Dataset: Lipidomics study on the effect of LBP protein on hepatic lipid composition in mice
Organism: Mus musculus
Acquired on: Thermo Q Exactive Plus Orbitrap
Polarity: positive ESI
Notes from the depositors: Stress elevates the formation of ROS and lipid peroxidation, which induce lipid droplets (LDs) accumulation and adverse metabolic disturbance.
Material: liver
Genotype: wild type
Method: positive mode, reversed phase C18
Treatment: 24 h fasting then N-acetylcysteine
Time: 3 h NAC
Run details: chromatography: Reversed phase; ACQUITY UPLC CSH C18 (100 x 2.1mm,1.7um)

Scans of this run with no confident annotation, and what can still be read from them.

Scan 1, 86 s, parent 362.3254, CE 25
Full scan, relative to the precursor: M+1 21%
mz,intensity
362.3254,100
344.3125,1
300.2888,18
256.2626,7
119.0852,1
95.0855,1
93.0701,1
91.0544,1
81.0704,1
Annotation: Tentative composition C20H44NO4+. A better scan would help confirm this.

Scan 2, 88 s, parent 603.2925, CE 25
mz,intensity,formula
603.2996,26,C29H48O11P+ (precursor)
361.2729,56,C23H37O3+
317.0638,16,C9H18O10P+
287.2363,100,C20H31O+
269.2260,89,C20H29+
245.2262,18,C18H29+
203.1791,28,C15H23+
189.1641,19,C14H21+
155.0102,99,C3H8O5P+
98.9845,25,H4O4P+
Annotation: Tentative composition C29H48O11P+. Confidence 0.69.

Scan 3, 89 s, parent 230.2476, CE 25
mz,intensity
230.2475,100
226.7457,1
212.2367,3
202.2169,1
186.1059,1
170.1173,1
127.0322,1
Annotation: Ion formula C14H32NO+; adduct and structure open.

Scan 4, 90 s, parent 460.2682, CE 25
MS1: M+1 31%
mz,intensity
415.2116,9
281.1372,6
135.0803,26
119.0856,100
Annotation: Formula candidates: C26H38NO6+ (score 0.87, explains 91%). Under C26H38NO6+: fragment formulas: 415.2116 C24H31O6+, 135.0803 C9H11O+, 119.0856 C9H11+. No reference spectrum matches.

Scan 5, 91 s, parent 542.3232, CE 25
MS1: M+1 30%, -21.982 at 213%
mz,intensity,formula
542.3228,10,C26H50NNaO7P+ (precursor)
483.2472,6,C23H41NaO7P+
184.0730,100,
146.9815,6,C2H5NaO4P+
104.1072,14,C5H14NO+
86.0968,6,C5H12N+
Annotation: Tentative composition C26H50NNaO7P+. Confidence 0.87.

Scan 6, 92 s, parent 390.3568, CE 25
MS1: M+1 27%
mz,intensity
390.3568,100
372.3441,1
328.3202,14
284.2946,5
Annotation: Tentative composition C22H48NO4+.

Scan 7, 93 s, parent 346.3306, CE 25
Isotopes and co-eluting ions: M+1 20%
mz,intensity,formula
346.3307,100,C20H44NO3+ (precursor)
328.3204,2,C20H42NO2+
284.2941,16,C18H38NO+
88.0760,1,C4H10NO+
Annotation: Tentatively 2-[2-(2-hydroxyethoxy)ethyl-tetradecylamino]ethanol, CCCCCCCCCCCCCCN(CCO)CCOCCO or a related isomer (C20H43NO3, [M+H]+). Confidence 0.65.
Ranked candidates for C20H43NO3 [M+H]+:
2-[2-(2-hydroxyethoxy)ethyl-tetradecylamino]ethanol, CCCCCCCCCCCCCCN(CCO)CCOCCO, p=65%
none of these, p=35%

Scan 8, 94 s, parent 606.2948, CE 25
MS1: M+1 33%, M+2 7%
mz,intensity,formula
606.2952,37,C30H50KNO7P+ (precursor)
547.2208,100,C27H41KO7P+
385.2747,5,C25H37O3+
162.9554,54,C2H5KO4P+
104.1072,43,C5H14NO+
86.0968,40,C5H12N+
Annotation: Likely the lipid LPC 22:6 (C30H50NO7P, [M+K]+). This ion alone may not settle the call. Confidence 0.79.

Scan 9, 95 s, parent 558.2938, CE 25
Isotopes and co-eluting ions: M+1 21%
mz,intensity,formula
558.2946,55,C26H50KNO7P+ (precursor)
499.2210,100,C23H41KO7P+
337.2727,10,
162.9553,81,C2H5KO4P+
86.0958,32,C5H12N+
Annotation: Ion C26H50KNO7P+, likely [M+K]+ of C26H50NO7P; structure open. Confidence 0.75.

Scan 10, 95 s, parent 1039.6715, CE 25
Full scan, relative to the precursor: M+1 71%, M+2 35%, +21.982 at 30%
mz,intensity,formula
520.3385,26,
184.0729,100,C5H15NO4P+
Annotation: Likely the lipid LPC 18:2 (C26H50NO7P, [2M+H]+). This ion alone may not settle the call. Confidence 0.78.

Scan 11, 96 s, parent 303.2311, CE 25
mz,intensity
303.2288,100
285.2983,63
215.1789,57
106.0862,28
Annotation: Tentative composition C20H31O2+. The spectrum may be mixed.

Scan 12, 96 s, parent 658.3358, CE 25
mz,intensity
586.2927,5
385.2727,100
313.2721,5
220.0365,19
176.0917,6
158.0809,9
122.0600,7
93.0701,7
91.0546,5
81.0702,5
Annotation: By mass alone: 93.0701 C7H9+. Formula candidates: C39H48NO8+ (score 0.36, explains 96%). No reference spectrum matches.

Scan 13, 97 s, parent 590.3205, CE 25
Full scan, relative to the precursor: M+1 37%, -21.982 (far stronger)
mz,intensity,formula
590.3210,25,C30H50NNaO7P+ (precursor)
531.2471,100,C27H41NaO7P+
407.2548,31,
385.2727,16,
146.9815,55,C2H5NaO4P+
104.1072,28,C5H14NO+
86.0968,19,C5H12N+
Annotation: A weak lead: LPC 22:6, C30H50NO7P, [M+Na]+. Confidence 0.62.

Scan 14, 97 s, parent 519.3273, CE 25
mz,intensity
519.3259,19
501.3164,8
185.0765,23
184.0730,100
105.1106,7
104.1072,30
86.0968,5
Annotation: Likely the lipid LPC 18:3 (C26H48NO7P, [M+H]+). The selected precursor is its M+1 isotope peak. Confidence 0.75.

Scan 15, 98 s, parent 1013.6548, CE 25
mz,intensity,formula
1013.6556,4,C48H100N2NaO14P2+ (precursor)
520.3388,22,
494.3234,34,
476.3127,5,
184.0730,100,
104.1072,22,C5H14NO+
Annotation: A weak lead: LPC 16:0, C24H50NO7P, [2M+Na]+. This ion alone may not settle the call. Confidence 0.51.
